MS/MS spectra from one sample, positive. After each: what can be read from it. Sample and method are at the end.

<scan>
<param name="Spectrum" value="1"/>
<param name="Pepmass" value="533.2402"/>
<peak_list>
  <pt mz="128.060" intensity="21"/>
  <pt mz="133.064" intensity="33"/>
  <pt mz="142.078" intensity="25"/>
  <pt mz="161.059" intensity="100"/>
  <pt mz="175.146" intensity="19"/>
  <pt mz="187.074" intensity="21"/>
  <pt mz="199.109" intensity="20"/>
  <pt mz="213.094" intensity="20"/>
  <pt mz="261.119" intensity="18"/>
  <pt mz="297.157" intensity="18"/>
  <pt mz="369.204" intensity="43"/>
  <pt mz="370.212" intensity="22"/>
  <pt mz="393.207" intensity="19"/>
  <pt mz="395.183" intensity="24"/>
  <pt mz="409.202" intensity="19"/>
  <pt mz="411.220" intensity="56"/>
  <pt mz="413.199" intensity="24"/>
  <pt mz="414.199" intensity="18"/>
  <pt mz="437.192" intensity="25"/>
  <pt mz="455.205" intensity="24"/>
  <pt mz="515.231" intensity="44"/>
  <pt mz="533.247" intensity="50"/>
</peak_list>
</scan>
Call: Formula candidates: C32H32F3N2O2+ (score 0.54, explains 100%); C32H34N2NaO4+ (score 0.42, explains 100%). If right, neutral C32H31F3N2O2, [M+H]+. Under C32H32F3N2O2+: assigned ions: 515.231 C32H30F3N2O+, 370.212 C26H28NO+, 199.109 C14H15O+, 187.074 C12H11O2+, 175.146 C13H19+, 161.059 C10H9O2+. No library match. Eluted at 3.4 min.

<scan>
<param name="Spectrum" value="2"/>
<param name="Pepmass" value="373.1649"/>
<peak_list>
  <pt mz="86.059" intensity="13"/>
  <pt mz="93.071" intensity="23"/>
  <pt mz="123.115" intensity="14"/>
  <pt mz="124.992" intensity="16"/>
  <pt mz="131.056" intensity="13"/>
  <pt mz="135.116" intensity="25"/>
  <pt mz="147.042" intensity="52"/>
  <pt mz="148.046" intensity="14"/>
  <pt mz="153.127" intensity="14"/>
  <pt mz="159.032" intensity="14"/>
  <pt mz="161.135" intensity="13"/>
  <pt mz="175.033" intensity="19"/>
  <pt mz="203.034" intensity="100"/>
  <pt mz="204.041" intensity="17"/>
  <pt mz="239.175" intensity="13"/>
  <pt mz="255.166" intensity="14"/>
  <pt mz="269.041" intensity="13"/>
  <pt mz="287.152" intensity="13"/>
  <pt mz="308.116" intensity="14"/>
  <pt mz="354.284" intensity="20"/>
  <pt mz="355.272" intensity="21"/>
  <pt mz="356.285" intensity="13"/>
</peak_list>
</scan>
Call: Small ions: 135.116 C10H15+, 93.071 C7H9+, 86.059 C4H8NO+. Formula: undetermined. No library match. Eluted at 3.4 min.

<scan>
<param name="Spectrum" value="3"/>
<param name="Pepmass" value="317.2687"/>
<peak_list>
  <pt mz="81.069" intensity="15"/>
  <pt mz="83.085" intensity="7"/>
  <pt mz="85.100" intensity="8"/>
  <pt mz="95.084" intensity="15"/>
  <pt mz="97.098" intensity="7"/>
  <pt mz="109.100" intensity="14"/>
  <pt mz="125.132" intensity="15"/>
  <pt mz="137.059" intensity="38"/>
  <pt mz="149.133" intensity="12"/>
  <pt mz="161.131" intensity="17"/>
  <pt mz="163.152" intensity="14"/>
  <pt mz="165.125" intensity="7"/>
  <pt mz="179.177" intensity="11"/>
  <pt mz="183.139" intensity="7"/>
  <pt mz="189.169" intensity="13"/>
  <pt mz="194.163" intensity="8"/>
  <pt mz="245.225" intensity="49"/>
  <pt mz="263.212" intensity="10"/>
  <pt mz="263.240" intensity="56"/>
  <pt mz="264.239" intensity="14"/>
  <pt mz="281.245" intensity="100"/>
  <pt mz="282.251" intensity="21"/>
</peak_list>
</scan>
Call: Ion formula probably C18H37O4+. (p = 0.88). Eluted at 3.7 min.
Fragment ions: 81.069 = C6H9+; 83.085 = C6H11+; 85.100 = C6H13+; 95.084 = C7H11+; 109.100 = C8H13+; 125.132 = C9H17+; 149.133 = C11H17+; 161.131 = C12H17+; 165.125 = C11H17O+; 245.225 = C18H29+ loss of H8O4; 281.245 = C18H33O2+ loss of 2 H2O
Possible structures for C18H36O4 [M+H]+ (probability): 9,10-Dihydroxystearic acid, CCCCCCCCC(O)C(O)CCCCCCCC(=O)O, p=0.28; 10,18-dihydroxyoctadecanoic acid, O=C(O)CCCCCCCCC(O)CCCCCCCCO, p=0.07; 9,18-dihydroxyoctadecanoic acid, O=C(O)CCCCCCCC(O)CCCCCCCCCO, p=0.06; not listed, p=0.59

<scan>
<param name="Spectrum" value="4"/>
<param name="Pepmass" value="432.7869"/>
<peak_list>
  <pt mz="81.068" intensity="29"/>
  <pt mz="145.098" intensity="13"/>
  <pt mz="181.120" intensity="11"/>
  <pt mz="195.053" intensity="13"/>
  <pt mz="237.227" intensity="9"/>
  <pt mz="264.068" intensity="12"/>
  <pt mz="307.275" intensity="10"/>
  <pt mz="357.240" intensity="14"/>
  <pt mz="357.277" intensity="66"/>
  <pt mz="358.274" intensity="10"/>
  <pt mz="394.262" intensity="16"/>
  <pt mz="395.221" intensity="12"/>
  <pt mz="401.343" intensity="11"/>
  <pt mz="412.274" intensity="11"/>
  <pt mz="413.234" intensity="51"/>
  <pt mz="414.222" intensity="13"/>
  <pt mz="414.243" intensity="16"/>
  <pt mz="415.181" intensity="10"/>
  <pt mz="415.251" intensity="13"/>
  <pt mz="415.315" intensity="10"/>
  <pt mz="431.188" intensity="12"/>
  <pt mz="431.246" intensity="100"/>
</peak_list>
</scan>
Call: Formula: undetermined. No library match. Eluted at 4.3 min.

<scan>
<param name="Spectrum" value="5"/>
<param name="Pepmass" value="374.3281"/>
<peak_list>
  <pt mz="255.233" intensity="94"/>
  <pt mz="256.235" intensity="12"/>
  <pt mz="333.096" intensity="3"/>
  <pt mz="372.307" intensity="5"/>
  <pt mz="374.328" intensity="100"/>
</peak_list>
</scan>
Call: [M]+ of C21H44NO4; probably bis(2-hydroxyethyl)-methyl-(2-tetradecanoyloxyethyl)azanium, CCCCCCCCCCCCCC(=O)OCC[N+](C)(CCO)CCO or a near isomer. A better scan would help confirm this. (p = 0.70). Eluted at 4.5 min.
Fragment ions: 255.233 = C16H31O2+; 374.328 = C21H44NO4+ precursor
Possible structures for C21H44NO4 [M]+ (probability): bis(2-hydroxyethyl)-methyl-(2-tetradecanoyloxyethyl)azanium, CCCCCCCCCCCCCC(=O)OCC[N+](C)(CCO)CCO, p=0.70; not listed, p=0.30

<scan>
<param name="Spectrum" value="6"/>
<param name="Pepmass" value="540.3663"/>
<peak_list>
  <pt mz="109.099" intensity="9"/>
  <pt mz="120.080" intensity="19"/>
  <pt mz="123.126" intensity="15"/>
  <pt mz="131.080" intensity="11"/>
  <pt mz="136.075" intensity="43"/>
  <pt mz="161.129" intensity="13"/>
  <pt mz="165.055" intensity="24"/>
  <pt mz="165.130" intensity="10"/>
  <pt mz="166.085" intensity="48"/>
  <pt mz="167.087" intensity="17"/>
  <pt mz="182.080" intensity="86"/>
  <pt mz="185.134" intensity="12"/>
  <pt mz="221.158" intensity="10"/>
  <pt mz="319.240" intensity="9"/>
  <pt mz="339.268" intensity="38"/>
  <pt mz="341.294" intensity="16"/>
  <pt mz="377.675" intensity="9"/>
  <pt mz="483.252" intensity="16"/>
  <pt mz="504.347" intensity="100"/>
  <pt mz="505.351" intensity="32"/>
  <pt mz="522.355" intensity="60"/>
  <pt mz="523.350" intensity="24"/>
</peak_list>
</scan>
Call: [M+H]+ of C33H49NO5; a weak lead is Phe-DCA, CC(CCC(=O)NC(Cc1ccccc1)C(=O)O)C1CCC2C3CCC4CC(O)CCC4(C)C3CC(O)C12C or something close to it. (p = 0.61). Eluted at 4.6 min.
Fragment ions: 120.080 = C8H10N+; 136.075 = C8H10NO+; 166.085 = C9H12NO2+; 182.080 = C9H12NO3+; 319.240 = C24H31+; 339.268 = C24H35O+; 504.347 = C33H46NO3+ loss of 2 H2O; 522.355 = C33H48NO4+ loss of H2O
Possible structures for C33H49NO5 [M+H]+ (probability): tyrosinolithocholic acid, CC(CCC(=O)NC(Cc1ccc(O)cc1)C(=O)O)C1CCC2C3CCC4CC(O)CCC4(C)C3CCC12C, p=0.30; Phe-DCA, CC(CCC(=O)NC(Cc1ccccc1)C(=O)O)C1CCC2C3CCC4CC(O)CCC4(C)C3CC(O)C12C, p=0.09; Phenylalanine conjugated chenodeoxycholic acid, CC(CCC(=O)NC(Cc1ccccc1)C(=O)O)C1CCC2C3C(O)CC4CC(O)CCC4(C)C3CCC12C, p=0.07; COC(=O)C(NC(=O)CCC(C)C1CCC2C3CCC4CC(O)CCC4(C)C3CC(O)C12C)c1ccccc1, p=0.05; not listed, p=0.49

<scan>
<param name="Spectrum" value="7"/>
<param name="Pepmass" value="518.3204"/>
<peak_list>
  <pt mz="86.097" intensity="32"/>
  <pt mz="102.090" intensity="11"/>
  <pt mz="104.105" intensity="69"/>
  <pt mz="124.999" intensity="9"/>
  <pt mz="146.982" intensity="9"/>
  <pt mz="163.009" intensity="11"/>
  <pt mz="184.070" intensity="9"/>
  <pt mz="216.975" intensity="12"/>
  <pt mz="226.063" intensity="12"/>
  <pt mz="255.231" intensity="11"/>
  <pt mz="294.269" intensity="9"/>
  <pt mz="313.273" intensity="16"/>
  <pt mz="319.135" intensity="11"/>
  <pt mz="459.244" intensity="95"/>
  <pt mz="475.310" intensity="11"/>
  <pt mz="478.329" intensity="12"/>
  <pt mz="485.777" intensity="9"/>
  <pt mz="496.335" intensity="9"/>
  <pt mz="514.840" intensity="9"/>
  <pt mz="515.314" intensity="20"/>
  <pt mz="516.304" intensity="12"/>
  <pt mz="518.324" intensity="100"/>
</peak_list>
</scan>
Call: Probably LPC 16:0, C24H50NO7P, as [M+Na]+. (p = 0.90). Eluted at 4.8 min.
Fragment ions: 86.097 = C5H12N+; 102.090 = C5H12NO+; 104.105 = C5H14NO+; 146.982 = C2H5NaO4P+; 255.231 = C16H31O2+; 313.273 = C19H37O3+; 459.244 = C21H41NaO7P+ loss of C3H9N; 475.310 = C23H49NaO6P+ loss of HNCO; 478.329 = C24H49NO6P+ loss of HNaO; 518.324 = C24H50NNaO7P+ precursor

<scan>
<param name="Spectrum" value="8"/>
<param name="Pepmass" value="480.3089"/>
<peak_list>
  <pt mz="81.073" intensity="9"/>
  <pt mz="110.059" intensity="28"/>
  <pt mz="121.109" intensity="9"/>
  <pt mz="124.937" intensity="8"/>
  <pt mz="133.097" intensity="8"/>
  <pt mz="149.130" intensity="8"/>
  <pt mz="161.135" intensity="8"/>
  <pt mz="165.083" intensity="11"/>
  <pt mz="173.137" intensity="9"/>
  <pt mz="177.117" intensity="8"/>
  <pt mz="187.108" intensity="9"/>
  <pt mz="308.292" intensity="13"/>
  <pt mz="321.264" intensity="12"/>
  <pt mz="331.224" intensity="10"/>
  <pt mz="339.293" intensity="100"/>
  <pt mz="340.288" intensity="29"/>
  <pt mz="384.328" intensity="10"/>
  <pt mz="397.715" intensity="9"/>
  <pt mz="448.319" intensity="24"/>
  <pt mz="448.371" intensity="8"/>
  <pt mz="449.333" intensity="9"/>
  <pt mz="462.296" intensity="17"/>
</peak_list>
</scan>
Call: Ion formula C23H47NO7P+; adduct and structure open. Eluted at 4.9 min.

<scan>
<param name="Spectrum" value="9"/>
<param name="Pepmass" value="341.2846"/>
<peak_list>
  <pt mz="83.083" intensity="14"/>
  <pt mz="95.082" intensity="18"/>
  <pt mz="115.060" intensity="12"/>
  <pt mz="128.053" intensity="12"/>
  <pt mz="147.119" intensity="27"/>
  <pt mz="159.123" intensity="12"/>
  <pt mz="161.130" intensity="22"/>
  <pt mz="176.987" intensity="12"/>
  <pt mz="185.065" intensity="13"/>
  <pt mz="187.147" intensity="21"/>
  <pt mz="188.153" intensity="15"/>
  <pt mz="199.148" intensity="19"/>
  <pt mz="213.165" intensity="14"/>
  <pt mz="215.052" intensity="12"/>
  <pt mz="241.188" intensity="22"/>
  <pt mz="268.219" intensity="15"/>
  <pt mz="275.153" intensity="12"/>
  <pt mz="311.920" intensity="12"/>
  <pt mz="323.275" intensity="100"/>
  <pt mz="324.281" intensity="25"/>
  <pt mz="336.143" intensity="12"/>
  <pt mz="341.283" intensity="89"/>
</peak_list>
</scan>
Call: Ion formula C24H37O+; adduct and structure open. A better scan would help confirm this. Eluted at 5.3 min.

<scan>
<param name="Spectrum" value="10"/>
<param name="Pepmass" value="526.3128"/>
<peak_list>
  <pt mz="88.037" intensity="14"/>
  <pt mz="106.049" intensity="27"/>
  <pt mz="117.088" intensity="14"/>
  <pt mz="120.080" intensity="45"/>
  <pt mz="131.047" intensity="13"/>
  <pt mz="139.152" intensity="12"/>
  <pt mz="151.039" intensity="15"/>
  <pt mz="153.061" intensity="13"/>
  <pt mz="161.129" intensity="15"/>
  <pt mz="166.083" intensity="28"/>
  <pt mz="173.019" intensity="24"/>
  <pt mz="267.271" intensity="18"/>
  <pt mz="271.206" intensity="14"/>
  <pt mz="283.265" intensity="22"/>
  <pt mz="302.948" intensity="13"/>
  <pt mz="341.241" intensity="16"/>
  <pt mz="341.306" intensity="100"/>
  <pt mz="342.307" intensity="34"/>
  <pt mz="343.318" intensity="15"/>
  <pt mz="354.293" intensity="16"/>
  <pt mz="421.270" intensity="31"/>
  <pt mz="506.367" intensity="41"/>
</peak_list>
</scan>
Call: Tentatively the lipid LPS 18:0 (C24H48NO9P, [M+H]+). (p = 0.61). Eluted at 5.4 min.
Fragment ions: 106.049 = C3H8NO3+; 120.080 = C8H10N+; 131.047 = C9H7O+; 151.039 = C8H7O3+; 173.019 = C3H10O6P+; 271.206 = C19H27O+; 341.241 = C16H38O5P+; 341.306 = C21H41O3+; 343.318 = C21H43O3+; 421.270 = C21H42O6P+

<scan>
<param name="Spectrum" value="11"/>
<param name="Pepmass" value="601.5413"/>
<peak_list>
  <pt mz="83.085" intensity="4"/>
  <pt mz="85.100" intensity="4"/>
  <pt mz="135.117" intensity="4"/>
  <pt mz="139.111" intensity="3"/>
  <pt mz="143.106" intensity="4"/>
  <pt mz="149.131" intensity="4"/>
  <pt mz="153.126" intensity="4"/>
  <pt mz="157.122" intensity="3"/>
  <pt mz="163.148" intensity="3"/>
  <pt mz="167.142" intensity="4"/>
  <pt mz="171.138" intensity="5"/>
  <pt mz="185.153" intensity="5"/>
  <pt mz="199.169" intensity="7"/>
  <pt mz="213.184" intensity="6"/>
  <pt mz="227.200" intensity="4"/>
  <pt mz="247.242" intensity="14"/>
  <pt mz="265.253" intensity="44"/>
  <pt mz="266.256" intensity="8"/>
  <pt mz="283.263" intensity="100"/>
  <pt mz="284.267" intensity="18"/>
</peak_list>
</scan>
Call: Ion formula probably C36H73O6+. A better scan would help confirm this. (p = 0.78). Eluted at 5.5 min.
Fragment ions: 85.100 = C6H13+; 171.138 = C10H19O2+; 185.153 = C11H21O2+; 199.169 = C12H23O2+; 213.184 = C13H25O2+; 227.200 = C14H27O2+; 247.242 = C18H31+; 265.253 = C18H33O+; 283.263 = C18H35O2+

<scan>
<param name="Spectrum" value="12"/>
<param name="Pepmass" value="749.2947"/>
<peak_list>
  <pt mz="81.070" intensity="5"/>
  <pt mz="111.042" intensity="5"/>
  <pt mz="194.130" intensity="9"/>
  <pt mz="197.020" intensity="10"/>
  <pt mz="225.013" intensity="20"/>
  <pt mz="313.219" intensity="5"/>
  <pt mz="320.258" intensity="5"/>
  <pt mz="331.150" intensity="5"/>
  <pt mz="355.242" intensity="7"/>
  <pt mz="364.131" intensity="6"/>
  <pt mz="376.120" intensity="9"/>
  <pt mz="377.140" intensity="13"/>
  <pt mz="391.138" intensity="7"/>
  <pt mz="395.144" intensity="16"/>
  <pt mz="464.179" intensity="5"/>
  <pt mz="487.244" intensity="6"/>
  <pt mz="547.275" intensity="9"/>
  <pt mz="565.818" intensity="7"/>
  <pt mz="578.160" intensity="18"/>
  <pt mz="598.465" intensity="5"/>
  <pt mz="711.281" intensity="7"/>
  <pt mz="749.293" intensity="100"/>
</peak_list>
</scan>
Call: Ion formula probably C42H46NaO11+. A better scan would help confirm this. (p = 0.71). Eluted at 5.8 min.
Fragment ions: 81.070 = C6H9+; 197.020 = C10H6NaO3+; 225.013 = C11H6NaO4+; 391.138 = C20H23O8+; 547.275 = C35H40NaO4+; 711.281 = C41H43O11+ loss of CH3Na; 749.293 = C42H46NaO11+ precursor
Possible structures for C42H46O11 [M+Na]+ (probability): Paradisin A, CC(=CCOc1c2ccoc2cc2oc(=O)ccc12)CCC(OC(C)(C)C(O)CCC(C)=CCOc1c2ccoc2cc2oc(=O)ccc12)C(C)(C)O, p=0.24; CC(=CCOc1c2c(cc3occc13)OC1(C=C2)OC(CCC(C)=CCOc2c3ccoc3cc3oc(=O)ccc23)C(C)(C)O1)CCC(O)C(C)(C)O, p=0.15; not listed, p=0.61

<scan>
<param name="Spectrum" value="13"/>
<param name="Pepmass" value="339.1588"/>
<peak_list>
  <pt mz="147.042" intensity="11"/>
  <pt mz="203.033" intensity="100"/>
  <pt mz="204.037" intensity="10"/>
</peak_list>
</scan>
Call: Likely Bergamottin, CC(C)=CCCC(C)=CCOc1c2ccoc2cc2oc(=O)ccc12 (C21H22O4, [M+H]+). (p = 0.72). Eluted at 5.8 min.
Fragment ions: 147.042 = C9H7O2+; 203.033 = C11H7O4+
Possible structures for C21H22O4 [M+H]+ (probability): Bergamottin, CC(C)=CCCC(C)=CCOc1c2ccoc2cc2oc(=O)ccc12, p=0.72; not listed, p=0.28

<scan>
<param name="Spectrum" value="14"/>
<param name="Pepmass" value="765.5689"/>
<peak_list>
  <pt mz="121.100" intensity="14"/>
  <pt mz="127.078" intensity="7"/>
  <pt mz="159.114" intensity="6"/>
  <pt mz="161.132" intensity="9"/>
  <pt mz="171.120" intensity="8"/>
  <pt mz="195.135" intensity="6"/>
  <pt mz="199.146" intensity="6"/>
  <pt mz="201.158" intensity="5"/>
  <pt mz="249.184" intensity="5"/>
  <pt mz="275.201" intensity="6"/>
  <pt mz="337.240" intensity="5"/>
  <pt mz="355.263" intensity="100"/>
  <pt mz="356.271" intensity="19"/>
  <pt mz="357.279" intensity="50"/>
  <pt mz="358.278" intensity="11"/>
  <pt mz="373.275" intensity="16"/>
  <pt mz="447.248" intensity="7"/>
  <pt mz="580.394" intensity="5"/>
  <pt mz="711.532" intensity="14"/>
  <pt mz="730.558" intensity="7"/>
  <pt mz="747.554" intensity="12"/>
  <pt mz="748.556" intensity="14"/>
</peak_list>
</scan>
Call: Ion formula probably C48H77O7+. (p = 0.79). Eluted at 6.0 min.
Fragment ions: 121.100 = C9H13+; 161.132 = C12H17+; 199.146 = C15H19+; 249.184 = C16H25O2+; 275.201 = C18H27O2+; 355.263 = C24H35O2+; 357.279 = C24H37O2+; 711.532 = C48H71O4+ loss of 3 H2O; 747.554 = C48H75O6+ loss of H2O

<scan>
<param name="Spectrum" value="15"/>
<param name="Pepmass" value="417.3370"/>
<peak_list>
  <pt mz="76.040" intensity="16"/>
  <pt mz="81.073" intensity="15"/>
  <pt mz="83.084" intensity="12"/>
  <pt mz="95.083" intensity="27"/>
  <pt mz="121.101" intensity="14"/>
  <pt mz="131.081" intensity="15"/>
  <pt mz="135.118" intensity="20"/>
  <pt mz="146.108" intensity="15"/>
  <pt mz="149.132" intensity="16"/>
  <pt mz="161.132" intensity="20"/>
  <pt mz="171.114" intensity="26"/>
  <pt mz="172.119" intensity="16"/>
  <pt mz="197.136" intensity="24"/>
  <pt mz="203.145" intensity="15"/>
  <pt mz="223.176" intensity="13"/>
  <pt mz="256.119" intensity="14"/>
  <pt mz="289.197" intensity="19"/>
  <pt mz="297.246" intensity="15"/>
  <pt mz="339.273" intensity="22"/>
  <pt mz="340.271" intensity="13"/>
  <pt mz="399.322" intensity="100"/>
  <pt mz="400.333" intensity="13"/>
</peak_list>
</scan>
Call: Ion formula C27H45O3+; adduct and structure open. Some main peaks are unassigned, so the spectrum may be mixed. Eluted at 6.0 min.

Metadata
Species: Homo sapiens
Instrument: maXis
Sample: method: reverse phase C18, ESI positive, maXis II; clinical group: healthy; material: feces; extract: methanol-water (1:1)
Dataset: twin study
Accession: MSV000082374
